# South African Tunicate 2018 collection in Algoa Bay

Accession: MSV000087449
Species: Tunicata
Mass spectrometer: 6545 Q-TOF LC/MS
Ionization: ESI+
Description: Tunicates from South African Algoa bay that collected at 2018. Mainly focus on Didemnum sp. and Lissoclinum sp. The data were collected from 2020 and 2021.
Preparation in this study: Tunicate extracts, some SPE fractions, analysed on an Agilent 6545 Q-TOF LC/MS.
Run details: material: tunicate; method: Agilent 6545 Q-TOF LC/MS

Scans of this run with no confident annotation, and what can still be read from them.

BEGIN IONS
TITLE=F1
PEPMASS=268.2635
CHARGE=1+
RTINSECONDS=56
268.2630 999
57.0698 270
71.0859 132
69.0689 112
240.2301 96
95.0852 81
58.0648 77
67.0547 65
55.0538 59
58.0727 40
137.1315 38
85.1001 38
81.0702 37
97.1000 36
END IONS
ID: C17H34NO+; most likely C17H33NO as [M+H]+. No structure assigned.
Annotated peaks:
  268.2630 = C17H34NO+ precursor
  240.2301 = C15H30NO+
  137.1315 = C10H17+
  97.1000 = C7H13+
  95.0852 = C7H11+
  85.1001 = C6H13+
  81.0702 = C6H9+
  71.0859 = C5H11+
  69.0689 = C5H9+
  67.0547 = C5H7+
  58.0648 = C3H8N+
  57.0698 = C4H9+
  55.0538 = C4H7+

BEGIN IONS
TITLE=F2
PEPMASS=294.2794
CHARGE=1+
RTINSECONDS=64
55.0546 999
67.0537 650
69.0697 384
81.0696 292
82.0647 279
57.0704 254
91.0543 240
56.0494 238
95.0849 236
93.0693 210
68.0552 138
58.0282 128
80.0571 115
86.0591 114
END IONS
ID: C19H36NO+; most likely C19H35NO as [M+H]+. No structure assigned.
Annotated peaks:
  95.0849 = C7H11+
  93.0693 = C7H9+
  91.0543 = C7H7+
  86.0591 = C4H8NO+
  82.0647 = C5H8N+
  81.0696 = C6H9+
  69.0697 = C5H9+
  67.0537 = C5H7+
  58.0282 = C2H4NO+
  57.0704 = C4H9+
  56.0494 = C3H6N+
  55.0546 = C4H7+

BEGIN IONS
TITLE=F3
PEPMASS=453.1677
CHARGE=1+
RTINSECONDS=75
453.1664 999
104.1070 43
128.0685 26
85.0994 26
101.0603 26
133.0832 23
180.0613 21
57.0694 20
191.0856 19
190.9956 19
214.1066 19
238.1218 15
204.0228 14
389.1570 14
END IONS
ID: Tentative composition C24H30KO6+. A better scan would help confirm this.

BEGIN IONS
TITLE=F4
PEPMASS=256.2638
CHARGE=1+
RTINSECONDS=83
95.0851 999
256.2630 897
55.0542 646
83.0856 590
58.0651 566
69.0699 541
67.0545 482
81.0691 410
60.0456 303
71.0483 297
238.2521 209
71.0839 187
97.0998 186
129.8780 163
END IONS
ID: C16H34NO+; most likely C16H33NO as [M+H]+. No structure assigned.
Annotated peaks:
  256.2630 = C16H34NO+ precursor
  238.2521 = C16H32N+
  95.0851 = C7H11+
  83.0856 = C6H11+
  81.0691 = C6H9+
  71.0483 = C4H7O+
  69.0699 = C5H9+
  67.0545 = C5H7+
  58.0651 = C3H8N+
  55.0542 = C4H7+

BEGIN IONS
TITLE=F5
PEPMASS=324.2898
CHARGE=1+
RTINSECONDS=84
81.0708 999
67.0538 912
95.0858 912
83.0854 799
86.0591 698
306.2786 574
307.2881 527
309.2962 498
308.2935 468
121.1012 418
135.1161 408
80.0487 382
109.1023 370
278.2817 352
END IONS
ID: Ion formula C20H38NO2+; adduct and structure open.
Annotated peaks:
  306.2786 = C20H36NO+
  135.1161 = C10H15+
  121.1012 = C9H13+
  95.0858 = C7H11+
  83.0854 = C6H11+
  67.0538 = C5H7+

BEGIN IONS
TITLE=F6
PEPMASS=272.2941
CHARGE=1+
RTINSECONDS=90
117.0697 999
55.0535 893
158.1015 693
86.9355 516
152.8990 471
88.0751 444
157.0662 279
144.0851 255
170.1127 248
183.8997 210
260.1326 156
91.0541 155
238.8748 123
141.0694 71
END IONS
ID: Ion formula C17H38NO+; adduct and structure open. A better scan would help confirm this. Some main peaks are unassigned, so the spectrum may be mixed.

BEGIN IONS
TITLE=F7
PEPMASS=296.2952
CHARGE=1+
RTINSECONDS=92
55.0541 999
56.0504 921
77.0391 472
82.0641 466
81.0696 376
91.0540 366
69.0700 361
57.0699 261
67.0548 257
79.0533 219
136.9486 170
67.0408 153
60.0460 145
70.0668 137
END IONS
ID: C19H38NO+; most likely C19H37NO as [M+H]+. No structure assigned.
Annotated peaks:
  91.0540 = C7H7+
  82.0641 = C5H8N+
  81.0696 = C6H9+
  79.0533 = C6H7+
  77.0391 = C6H5+
  69.0700 = C5H9+
  67.0548 = C5H7+
  57.0699 = C4H9+
  55.0541 = C4H7+

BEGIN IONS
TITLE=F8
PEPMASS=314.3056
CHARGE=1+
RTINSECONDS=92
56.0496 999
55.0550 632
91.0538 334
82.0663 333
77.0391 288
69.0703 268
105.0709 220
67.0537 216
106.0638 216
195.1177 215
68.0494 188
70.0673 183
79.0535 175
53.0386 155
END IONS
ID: C19H40NO2+; most likely C19H39NO2 as [M+H]+. No structure assigned.
Annotated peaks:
  91.0538 = C7H7+
  79.0535 = C6H7+
  77.0391 = C6H5+
  69.0703 = C5H9+
  68.0494 = C4H6N+
  67.0537 = C5H7+
  56.0496 = C3H6N+
  55.0550 = C4H7+
  53.0386 = C4H5+

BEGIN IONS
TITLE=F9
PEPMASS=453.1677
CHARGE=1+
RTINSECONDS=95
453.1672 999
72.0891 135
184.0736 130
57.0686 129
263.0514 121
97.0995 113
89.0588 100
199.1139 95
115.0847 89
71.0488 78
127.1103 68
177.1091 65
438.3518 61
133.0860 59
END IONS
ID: Low-mass fragments fit 133.0860 C6H13O3+, 89.0588 C4H9O2+.

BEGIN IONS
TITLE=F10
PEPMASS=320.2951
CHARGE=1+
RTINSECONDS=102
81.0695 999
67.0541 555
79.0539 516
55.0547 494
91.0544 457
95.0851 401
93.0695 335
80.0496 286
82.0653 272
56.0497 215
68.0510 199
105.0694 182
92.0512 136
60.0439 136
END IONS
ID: C21H38NO+; most likely C21H37NO as [M+H]+. No structure assigned.
Annotated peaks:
  105.0694 = C8H9+
  95.0851 = C7H11+
  93.0695 = C7H9+
  91.0544 = C7H7+
  82.0653 = C5H8N+
  81.0695 = C6H9+
  80.0496 = C5H6N+
  79.0539 = C6H7+
  67.0541 = C5H7+
  60.0439 = C2H6NO+
  56.0497 = C3H6N+
  55.0547 = C4H7+

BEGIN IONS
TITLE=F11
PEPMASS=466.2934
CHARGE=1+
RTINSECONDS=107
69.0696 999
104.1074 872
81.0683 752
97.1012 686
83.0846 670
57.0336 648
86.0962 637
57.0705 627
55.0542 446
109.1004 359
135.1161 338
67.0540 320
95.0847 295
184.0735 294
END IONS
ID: Ion formula C22H45NO7P+; adduct and structure open. Likely class: Glycerophospholipids. A better scan would help confirm this.
Annotated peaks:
  135.1161 = C10H15+
  109.1004 = C8H13+
  104.1074 = C5H14NO+
  97.1012 = C7H13+
  95.0847 = C7H11+
  86.0962 = C5H12N+
  83.0846 = C6H11+
  69.0696 = C5H9+
  67.0540 = C5H7+
  57.0705 = C4H9+
  57.0336 = C3H5O+
  55.0542 = C4H7+

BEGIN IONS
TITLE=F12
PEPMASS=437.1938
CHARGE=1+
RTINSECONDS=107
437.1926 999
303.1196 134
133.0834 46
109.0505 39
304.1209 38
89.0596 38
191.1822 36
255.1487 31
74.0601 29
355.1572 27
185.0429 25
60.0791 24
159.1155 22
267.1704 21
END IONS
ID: Ion formula C24H30NaO6+; adduct and structure open. A better scan would help confirm this.

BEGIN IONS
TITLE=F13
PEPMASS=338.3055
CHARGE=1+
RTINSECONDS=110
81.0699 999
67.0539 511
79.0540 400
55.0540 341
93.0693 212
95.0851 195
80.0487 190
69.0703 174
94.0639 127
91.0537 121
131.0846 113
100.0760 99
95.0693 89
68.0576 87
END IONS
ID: Tentative composition C21H40NO2+.
Annotated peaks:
  131.0846 = C10H11+
  95.0851 = C7H11+
  93.0693 = C7H9+
  91.0537 = C7H7+
  81.0699 = C6H9+
  79.0540 = C6H7+
  69.0703 = C5H9+
  67.0539 = C5H7+
  55.0540 = C4H7+

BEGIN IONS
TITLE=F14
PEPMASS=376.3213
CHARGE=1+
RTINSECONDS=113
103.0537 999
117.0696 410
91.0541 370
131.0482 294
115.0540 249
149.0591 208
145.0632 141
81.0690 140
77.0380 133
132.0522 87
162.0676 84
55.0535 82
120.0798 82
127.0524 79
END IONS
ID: Tentative composition C24H42NO2+.
Annotated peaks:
  149.0591 = C9H9O2+
  131.0482 = C9H7O+
  120.0798 = C8H10N+
  117.0696 = C9H9+
  115.0540 = C9H7+
  103.0537 = C8H7+
  91.0541 = C7H7+
  81.0690 = C6H9+
  77.0380 = C6H5+
  55.0535 = C4H7+

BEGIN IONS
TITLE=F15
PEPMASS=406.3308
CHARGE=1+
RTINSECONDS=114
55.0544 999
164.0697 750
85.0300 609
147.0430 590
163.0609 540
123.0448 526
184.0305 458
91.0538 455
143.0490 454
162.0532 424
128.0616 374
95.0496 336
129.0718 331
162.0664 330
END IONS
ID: Tentative composition C25H44NO3+. A better scan would help confirm this.
